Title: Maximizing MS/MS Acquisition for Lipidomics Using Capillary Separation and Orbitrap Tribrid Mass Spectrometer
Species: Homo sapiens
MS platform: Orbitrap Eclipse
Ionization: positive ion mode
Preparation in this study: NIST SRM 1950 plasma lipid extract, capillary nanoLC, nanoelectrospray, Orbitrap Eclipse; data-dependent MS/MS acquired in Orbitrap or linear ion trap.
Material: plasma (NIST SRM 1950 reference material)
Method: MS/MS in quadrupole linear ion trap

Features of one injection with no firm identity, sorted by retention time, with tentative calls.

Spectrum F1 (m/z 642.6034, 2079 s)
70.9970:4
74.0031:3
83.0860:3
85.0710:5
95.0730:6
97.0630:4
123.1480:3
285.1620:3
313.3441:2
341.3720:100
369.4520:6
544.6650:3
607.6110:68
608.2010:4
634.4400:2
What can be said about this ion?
Ion formula probably C39H80NO5+. Much of the strong signal is not assigned to this ion.

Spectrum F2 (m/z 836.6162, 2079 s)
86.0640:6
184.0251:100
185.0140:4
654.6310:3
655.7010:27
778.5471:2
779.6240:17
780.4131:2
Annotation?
Ion formula probably C48H87NO8P+.

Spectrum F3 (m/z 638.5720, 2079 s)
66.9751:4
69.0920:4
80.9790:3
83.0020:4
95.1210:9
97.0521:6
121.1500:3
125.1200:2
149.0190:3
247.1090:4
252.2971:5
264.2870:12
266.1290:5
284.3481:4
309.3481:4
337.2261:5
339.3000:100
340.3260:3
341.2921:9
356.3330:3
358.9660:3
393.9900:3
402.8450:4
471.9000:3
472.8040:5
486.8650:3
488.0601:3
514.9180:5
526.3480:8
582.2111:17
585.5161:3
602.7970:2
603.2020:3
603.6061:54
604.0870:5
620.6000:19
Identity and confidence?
Ion formula probably C39H76NO5+. This scan alone may not settle the call. Much of the strong signal is not assigned to this ion.

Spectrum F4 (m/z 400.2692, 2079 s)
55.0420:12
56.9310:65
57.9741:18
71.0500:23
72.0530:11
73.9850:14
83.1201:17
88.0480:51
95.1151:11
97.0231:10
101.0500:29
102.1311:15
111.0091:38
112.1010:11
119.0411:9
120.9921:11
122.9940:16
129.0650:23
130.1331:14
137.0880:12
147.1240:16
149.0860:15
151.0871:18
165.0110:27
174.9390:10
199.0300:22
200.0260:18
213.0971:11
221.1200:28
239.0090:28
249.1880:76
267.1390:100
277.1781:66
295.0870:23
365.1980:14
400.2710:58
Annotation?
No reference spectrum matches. No formula scored well.

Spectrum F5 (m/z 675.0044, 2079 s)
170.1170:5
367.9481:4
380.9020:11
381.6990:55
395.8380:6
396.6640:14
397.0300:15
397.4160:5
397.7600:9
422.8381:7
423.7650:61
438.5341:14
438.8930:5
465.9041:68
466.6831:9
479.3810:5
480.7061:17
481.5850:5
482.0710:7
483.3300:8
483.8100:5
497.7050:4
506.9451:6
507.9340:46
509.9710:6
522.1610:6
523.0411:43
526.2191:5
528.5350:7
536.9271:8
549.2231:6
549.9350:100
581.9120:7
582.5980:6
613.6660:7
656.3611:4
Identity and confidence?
Reads as inorganic or metal-containing ion.

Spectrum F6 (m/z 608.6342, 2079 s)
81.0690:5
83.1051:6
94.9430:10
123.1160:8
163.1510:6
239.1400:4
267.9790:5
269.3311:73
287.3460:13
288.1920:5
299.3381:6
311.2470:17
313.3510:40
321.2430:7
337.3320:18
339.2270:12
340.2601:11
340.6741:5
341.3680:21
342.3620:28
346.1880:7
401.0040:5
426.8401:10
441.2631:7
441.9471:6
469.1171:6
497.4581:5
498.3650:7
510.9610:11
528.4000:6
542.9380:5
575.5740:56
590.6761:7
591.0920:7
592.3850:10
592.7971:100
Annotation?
Ion formula probably C40H82NO2+. Much of the strong signal is not assigned to this ion.

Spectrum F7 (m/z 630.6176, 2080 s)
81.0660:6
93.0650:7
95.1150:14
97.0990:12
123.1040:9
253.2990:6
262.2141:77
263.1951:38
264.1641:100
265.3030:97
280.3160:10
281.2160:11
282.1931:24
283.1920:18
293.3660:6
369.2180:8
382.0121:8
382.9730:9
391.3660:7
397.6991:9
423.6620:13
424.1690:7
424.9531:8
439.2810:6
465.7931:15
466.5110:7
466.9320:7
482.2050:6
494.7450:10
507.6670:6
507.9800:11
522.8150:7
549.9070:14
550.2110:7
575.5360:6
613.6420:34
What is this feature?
Ion formula probably C42H80NO2+. This scan alone may not settle the call. Much of the strong signal is not assigned to this ion.

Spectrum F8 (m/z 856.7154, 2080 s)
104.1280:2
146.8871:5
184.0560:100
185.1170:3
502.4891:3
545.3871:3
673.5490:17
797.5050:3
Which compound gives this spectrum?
Ion formula probably C50H99NO7P+. This scan alone may not settle the call.
